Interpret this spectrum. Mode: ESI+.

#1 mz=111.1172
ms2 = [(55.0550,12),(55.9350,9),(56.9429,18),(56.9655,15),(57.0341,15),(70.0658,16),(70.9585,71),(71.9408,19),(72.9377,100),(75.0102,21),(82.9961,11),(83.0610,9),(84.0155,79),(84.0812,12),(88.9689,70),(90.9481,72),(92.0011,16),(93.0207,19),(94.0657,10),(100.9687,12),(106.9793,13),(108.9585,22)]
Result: Precursor loses C4H8 to 55.0550. Low-mass fragments fit 55.0550 C4H7+. No formula scored well. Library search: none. Observed at 0.3 min.

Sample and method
Acquired on: Q Exactive HF
Sample metadata: run type: blank
Project: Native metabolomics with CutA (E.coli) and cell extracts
Keywords: Native metabolomics, CutA
